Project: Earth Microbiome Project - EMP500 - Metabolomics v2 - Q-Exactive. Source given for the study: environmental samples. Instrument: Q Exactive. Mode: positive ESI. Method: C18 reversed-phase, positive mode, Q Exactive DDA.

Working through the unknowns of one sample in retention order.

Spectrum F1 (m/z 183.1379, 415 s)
54.9913 [4]
55.0547 [13] C4H7+
57.0702 [17] C4H9+
58.9033 [5]
66.9785 [4]
67.0545 [9] C5H7+
68.9975 [8] C3HO2+
69.0700 [12] C5H9+
71.0129 [54] C3H3O2+
71.0495 [6] C4H7O+
81.0700 [22] C6H9+
95.0853 [9] C7H11+ (loss of C4H8O2)
99.0436 [9] C5H7O2+ (loss of C6H12)
109.1010 [8] C8H13+ (loss of C3H6O2)
113.0596 [19] C6H9O2+ (loss of C5H10)
117.0697 [9] C9H9+ (loss of C2H10O2)
118.9675 [5]
120.0840 [6]
127.0749 [8] C7H11O2+ (loss of C4H8)
131.9741 [7]
141.0697 [62]
141.9832 [9]
155.0855 [18]
168.0935 [9]
183.1377 [100] precursor
Call: Composition C11H19O2+; not identified further.

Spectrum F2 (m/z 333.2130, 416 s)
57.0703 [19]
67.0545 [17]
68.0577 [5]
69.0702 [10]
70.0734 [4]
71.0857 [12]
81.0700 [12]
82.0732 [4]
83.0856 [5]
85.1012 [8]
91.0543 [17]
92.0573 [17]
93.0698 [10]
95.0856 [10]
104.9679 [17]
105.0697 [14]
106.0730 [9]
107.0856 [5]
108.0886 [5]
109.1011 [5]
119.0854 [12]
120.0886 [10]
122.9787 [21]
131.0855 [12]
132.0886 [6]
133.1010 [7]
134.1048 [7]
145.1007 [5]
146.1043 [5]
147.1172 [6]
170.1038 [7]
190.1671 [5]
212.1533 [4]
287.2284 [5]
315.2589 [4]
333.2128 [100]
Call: Small ions: 133.1010 C10H13+, 131.0855 C10H11+, 119.0854 C9H11+, 109.1011 C8H13+, 107.0856 C8H11+, 105.0697 C8H9+, 95.0856 C7H11+, 93.0698 C7H9+, 91.0543 C7H7+, 85.1012 C6H13+, 83.0856 C6H11+, 81.0700 C6H9+, 71.0857 C5H11+, 69.0702 C5H9+, 67.0545 C5H7+, 57.0703 C4H9+. No confident formula. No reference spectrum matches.

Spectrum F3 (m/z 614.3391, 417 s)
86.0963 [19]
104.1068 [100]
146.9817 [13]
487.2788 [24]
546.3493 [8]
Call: Small ions: 104.1068 C5H14NO+, 86.0963 C5H12N+. No confident formula. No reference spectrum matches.

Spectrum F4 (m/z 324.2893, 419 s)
57.0703 [9] C4H9+
66.0529 [5]
67.0545 [34] C5H7+
69.0702 [35] C5H9+
71.0857 [8] C5H11+
79.0544 [12] C6H7+
81.0699 [45] C6H9+
83.0490 [6] C5H7O+
83.0858 [22] C6H11+
85.0650 [7] C5H9O+
93.0698 [22] C7H9+
95.0855 [61] C7H11+
97.0645 [9] C6H9O+
97.1013 [9] C7H13+
105.0707 [5] C8H9+
107.0854 [15] C8H11+
109.1010 [40] C8H13+
121.1012 [20] C9H13+
123.1167 [19] C9H15+
133.1015 [7] C10H13+
134.1044 [5]
135.1164 [24] C10H15+
137.1322 [7] C10H17+
147.1175 [11] C11H15+
149.1326 [8] C11H17+
153.1272 [14] C10H17O+
163.1476 [6] C12H19+
165.1641 [7] C12H21+
170.1428 [6]
181.1213 [7] C11H17O2+
187.1494 [6]
195.1387 [7] C12H19O2+
279.2677 [19] C19H35O+ (loss of CH3NO)
289.2518 [19] C20H33O+ (loss of H2O + NH3)
307.2629 [100] C20H35O2+ (loss of NH3)
324.2884 [21] precursor
Call: C20H38NO2+; most likely C20H34O2 as [M+NH4]+. No structure assigned.

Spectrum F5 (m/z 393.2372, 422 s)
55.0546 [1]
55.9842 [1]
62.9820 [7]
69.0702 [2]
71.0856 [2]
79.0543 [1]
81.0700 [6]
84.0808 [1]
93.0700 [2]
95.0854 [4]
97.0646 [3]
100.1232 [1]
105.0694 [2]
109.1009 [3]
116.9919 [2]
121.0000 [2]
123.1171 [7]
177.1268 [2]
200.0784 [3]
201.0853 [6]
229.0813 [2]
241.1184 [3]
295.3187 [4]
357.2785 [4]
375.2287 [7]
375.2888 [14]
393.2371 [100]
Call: Small ions: 123.1171 C9H15+, 109.1009 C8H13+, 105.0694 C8H9+, 97.0646 C6H9O+, 95.0854 C7H11+, 93.0700 C7H9+, 84.0808 C5H10N+, 81.0700 C6H9+, 79.0543 C6H7+, 71.0856 C5H11+, 69.0702 C5H9+, 55.0546 C4H7+. No confident formula. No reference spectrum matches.

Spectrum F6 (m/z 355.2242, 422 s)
67.0546 [8] C5H7+
81.0698 [12] C6H9+
83.9969 [4]
91.0540 [8] C7H7+
93.0699 [7] C7H9+
95.0855 [8] C7H11+
105.0696 [8] C8H9+
105.9438 [5]
107.0852 [7] C8H11+
117.0699 [9] C9H9+
119.0854 [10] C9H11+
129.0695 [6] C10H9+
131.0855 [12] C10H11+
143.0847 [6] C11H11+
145.1005 [8] C11H13+
147.1169 [5] C11H15+
161.1326 [5] C12H17+
173.1320 [8] C13H17+
199.1481 [8] C15H19+
230.8185 [4]
273.1499 [5]
282.8608 [4]
288.2278 [5]
355.2234 [100] precursor
Call: A weak lead: FA 20:5;O methyl ester, C21H32O3, [M+Na]+.

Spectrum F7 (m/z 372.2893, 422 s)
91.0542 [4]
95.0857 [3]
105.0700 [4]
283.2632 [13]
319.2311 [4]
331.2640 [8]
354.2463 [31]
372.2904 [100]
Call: Best ion formula, uncertain: C24H38NO2+. This scan alone may not settle the call.

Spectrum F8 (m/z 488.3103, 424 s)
120.9659 [9]
145.9976 [10] C2H6NNaO3P+
176.9921 [46] C3H7NaO5P+
195.0024 [7] C3H9NaO6P+
365.3043 [4]
427.2581 [10] C21H41NaO5P+ (loss of C2H7NO)
445.2683 [100] C21H43NaO6P+ (loss of C2H5N)
488.3100 [14] precursor
Call: Probably LPE O-18:1, C23H48NO6P, as [M+Na]+.
